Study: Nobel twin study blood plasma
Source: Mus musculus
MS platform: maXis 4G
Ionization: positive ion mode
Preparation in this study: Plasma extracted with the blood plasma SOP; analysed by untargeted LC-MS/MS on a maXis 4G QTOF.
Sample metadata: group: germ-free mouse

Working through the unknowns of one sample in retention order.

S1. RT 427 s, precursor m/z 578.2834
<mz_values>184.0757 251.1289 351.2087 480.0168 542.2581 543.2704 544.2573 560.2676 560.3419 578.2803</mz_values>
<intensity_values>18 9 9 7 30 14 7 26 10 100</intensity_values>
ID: No formula scored well. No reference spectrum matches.

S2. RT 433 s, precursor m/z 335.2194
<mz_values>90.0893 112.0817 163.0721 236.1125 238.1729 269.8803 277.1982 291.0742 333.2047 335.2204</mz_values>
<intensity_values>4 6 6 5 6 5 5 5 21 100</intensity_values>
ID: Tentative composition C18H32NaO4+.

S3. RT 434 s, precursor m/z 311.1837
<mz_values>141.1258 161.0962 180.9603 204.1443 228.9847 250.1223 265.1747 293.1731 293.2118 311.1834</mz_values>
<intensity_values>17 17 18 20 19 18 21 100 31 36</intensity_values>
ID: No formula scored well. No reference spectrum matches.

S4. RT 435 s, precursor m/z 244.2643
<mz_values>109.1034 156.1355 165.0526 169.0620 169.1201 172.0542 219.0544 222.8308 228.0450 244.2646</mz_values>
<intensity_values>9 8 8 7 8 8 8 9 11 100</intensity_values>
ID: Tentative composition C15H34NO+. A better scan would help confirm this.

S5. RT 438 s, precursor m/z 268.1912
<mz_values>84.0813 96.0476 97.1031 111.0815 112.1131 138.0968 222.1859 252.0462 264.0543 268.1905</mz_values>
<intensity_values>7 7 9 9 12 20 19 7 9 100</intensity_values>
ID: Low-mass fragments fit 112.1131 C7H14N+, 111.0815 C7H11O+, 84.0813 C5H10N+. Possible markers: 84.0813 (lysine or pipecolate immonium). No formula scored well. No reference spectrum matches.

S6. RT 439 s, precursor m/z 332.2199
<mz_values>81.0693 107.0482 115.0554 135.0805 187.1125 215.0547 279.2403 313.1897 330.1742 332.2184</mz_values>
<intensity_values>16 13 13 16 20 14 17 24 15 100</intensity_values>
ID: Low-mass fragments fit 115.0554 C9H7+. No formula scored well. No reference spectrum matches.

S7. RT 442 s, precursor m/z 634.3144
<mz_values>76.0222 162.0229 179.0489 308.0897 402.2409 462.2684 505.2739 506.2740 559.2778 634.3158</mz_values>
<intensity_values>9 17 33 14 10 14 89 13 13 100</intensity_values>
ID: Losses from the precursor: C5H7NO3 to 505.2739. No formula scored well. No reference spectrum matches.

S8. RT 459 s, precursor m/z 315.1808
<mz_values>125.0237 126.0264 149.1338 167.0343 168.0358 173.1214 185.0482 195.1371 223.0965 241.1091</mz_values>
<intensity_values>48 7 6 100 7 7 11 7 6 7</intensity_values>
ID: Ranked ion formulas (unconfirmed): C16H27O6+ (49% of fragment height). The first would be C16H26O6 as [M+H]+. Under C16H27O6+: fragment formulas: 241.1091 C12H17O5+, 167.0343 C8H7O4+, 149.1338 C11H17+, 125.0237 C6H5O3+. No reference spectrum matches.

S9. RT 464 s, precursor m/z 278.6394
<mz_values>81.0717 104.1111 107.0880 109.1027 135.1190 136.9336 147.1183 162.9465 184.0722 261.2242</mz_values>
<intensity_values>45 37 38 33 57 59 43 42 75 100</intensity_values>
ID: No formula scored well. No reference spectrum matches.

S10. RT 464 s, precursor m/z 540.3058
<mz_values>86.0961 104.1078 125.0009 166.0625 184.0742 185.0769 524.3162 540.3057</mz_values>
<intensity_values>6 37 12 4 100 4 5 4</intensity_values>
<annotation>"C5H12N+" "C5H14NO+" "" "" "" "" "" "C26H48NNaO7P+ precursor"</annotation>
ID: Tentative composition C26H48NNaO7P+. (p = 0.63)

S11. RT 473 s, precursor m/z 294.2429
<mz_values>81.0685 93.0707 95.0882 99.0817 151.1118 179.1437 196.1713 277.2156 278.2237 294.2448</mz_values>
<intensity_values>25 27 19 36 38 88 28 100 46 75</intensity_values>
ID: Ion formula C18H32NO2+; adduct and structure open.

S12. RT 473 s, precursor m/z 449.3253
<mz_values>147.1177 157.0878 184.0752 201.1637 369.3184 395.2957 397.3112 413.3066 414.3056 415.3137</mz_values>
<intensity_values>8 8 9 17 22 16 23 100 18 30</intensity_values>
<annotation>"C11H15+" "C8H13O3+" "" "" "C26H41O+ loss of CH4O4" "C27H39O2+ loss of 3 H2O" "" "C27H41O3+ loss of 2 H2O" "" ""</annotation>
ID: Likely formula C27H44O5 ([M+H]+, ion C27H45O5+). Class: Steroids and steroid derivatives. (p = 0.70).
Chance of each structure: CC(CCC(O)C(C)C(=O)O)C1CCC2C3C(O)CC4CC(O)CCC4(C)C3CC(O)C12C as [M+H-H2O]+ 0.07; CC(CCC(O)C(C)C(=O)O)C1CCC2C3C(O)C=C4CC(O)CCC4(C)C3CCC12C as [M+H]+ 0.05; none of these 0.88

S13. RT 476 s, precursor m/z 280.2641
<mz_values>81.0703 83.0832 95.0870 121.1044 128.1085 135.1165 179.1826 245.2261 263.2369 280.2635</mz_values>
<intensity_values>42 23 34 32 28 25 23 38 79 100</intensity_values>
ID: Low-mass fragments fit 128.1085 C7H14NO+, 95.0870 C7H11+, 81.0703 C6H9+. No formula scored well. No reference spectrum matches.

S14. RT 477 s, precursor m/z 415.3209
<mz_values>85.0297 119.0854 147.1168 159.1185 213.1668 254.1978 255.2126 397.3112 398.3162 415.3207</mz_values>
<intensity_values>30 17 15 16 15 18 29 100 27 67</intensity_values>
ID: Ranked ion formulas (unconfirmed): C27H43O3+ (43% of fragment height). Under C27H43O3+: fragments: 397.3112 C27H41O2+, 255.2126 C19H27+, 159.1185 C12H15+, 119.0854 C9H11+, 85.0297 C4H5O2+. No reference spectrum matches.

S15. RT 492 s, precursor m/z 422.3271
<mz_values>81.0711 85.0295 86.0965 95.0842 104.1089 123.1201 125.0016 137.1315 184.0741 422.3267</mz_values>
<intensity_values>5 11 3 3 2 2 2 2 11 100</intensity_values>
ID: Low-mass fragments fit 86.0965 C5H12N+, 85.0295 C4H5O2+, 81.0711 C6H9+. No formula scored well. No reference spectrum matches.

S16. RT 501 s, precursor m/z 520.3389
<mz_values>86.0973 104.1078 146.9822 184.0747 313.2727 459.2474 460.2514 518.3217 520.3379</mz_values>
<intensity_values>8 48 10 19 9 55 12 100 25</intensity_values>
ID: Ion formula C26H51NO7P+; adduct and structure open. A better scan would help confirm this.

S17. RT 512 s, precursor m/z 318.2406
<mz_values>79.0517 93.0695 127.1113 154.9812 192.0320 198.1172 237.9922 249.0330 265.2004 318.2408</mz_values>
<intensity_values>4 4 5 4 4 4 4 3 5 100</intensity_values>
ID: Ion formula C18H33NNaO2+; adduct and structure open. Another ion of the same compound would help confirm this.

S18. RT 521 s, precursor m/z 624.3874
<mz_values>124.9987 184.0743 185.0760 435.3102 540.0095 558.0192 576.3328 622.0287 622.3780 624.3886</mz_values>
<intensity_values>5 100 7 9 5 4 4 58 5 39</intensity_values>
<annotation>"" "C5H15NO4P+" "" "" "" "" "" "" "" "C30H59NO10P+ precursor"</annotation>
ID: Tentatively the lipid PC 22:1;O2 (C30H58NO10P, [M+H]+). (p = 0.69)

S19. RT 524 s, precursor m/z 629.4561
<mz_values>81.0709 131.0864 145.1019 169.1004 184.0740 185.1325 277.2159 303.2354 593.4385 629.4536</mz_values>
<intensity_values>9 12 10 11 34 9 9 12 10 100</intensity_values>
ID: Losses from the precursor: 2 H2O to 593.4385. Low-mass fragments fit 145.1019 C11H13+, 131.0864 C10H11+, 81.0709 C6H9+. No formula scored well. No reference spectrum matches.

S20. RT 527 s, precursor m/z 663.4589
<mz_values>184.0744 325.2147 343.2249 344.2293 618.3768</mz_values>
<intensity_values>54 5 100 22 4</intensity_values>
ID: No formula scored well. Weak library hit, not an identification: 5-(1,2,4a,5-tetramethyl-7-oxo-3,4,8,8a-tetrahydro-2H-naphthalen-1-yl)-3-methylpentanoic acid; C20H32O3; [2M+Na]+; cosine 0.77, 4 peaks.

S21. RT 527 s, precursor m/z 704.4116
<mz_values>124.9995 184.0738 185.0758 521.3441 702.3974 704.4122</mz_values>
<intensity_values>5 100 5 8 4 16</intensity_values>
<annotation>"" "C5H15NO4P+" "" "C30H50O5P+" "" "C35H63NO11P+ precursor"</annotation>
ID: Tentative composition C35H63NO11P+.

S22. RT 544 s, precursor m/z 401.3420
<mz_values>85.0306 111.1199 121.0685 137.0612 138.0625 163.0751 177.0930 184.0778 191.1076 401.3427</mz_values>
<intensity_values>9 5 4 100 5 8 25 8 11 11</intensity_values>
<annotation>"" "" "" "C8H9O2+" "" "" "C11H13O2+" "" "C12H15O2+" "C27H45O2+ precursor"</annotation>
ID: Likely formula C27H44O2 ([M+H]+, ion C27H45O2+). (p = 0.77).
Chance of each structure for C27H44O2 [M+H]+: 2,8-dimethyl-2-(4,8,12-trimethyltridecyl)chromen-6-ol, Cc1cc(O)cc2c1OC(C)(CCCC(C)CCCC(C)CCCC(C)C)C=C2 0.14; CC(=CCCC1(C)CCc2cc(O)cc(C)c2O1)CCCC(C)CCCC(C)C 0.08; CC(=CCCC(C)CCCC1(C)CCc2cc(O)cc(C)c2O1)CCCC(C)C 0.07; none of these 0.71

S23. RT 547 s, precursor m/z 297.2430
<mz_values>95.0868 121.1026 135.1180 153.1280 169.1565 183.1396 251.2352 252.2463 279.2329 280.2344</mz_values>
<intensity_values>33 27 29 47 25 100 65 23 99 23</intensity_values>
<annotation>"C7H11+" "C9H13+" "C10H15+" "C10H17O+" "" "C11H19O2+" "" "" "C18H31O2+ loss of H2O" ""</annotation>
ID: Likely formula C18H32O3 ([M+H]+, ion C18H33O3+). (p = 0.82)

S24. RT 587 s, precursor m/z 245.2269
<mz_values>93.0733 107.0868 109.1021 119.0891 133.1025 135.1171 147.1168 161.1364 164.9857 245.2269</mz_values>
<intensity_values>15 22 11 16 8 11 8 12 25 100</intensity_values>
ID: Ion formula C18H29+; adduct and structure open. Another ion of the same compound would help confirm this.

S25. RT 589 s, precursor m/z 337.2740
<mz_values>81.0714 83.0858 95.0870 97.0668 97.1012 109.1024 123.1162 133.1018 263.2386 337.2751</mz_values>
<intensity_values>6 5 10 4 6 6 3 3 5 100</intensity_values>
<annotation>"C6H9+" "C6H11+" "C7H11+" "" "C7H13+" "C8H13+" "" "C10H13+" "C18H31O+ loss of C3H6O2" "C21H37O3+ precursor"</annotation>
ID: Tentatively the lipid MG 18:2 (C21H38O4, [M+H-H2O]+). A better scan would help confirm this. (p = 0.52)

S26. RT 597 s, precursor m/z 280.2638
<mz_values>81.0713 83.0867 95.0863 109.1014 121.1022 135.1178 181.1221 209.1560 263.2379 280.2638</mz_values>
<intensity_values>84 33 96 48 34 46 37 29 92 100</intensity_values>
<annotation>"C6H9+" "C6H11+" "C7H11+" "C8H13+" "C9H13+" "C10H15+" "" "" "C18H31O+ loss of NH3" "C18H34NO+ precursor"</annotation>
ID: Likely the lipid FA 18:2 amide (C18H33NO, [M+H]+). (p = 0.74)

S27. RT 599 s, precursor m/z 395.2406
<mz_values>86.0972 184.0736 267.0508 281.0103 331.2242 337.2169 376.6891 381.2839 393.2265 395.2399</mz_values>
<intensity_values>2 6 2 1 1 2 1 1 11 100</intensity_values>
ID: Low-mass fragments fit 86.0972 C5H12N+. No formula scored well. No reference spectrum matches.

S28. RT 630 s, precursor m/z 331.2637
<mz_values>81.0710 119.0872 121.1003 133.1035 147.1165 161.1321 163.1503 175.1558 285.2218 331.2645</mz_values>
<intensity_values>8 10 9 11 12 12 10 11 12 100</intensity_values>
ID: Ion formula C22H35O2+; adduct and structure open.

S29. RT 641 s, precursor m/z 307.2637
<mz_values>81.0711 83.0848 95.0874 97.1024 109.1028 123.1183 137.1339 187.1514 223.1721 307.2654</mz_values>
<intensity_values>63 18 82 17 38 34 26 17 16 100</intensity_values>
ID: Ion formula C20H35O2+; adduct and structure open. A better scan would help confirm this.

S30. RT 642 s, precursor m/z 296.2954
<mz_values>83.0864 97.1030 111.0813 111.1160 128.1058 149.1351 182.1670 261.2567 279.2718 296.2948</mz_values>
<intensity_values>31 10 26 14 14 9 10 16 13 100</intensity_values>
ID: Losses from the precursor: NH3 to 279.2718. Low-mass fragments fit 111.0813 C7H11O+, 83.0864 C6H11+. No formula scored well. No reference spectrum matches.
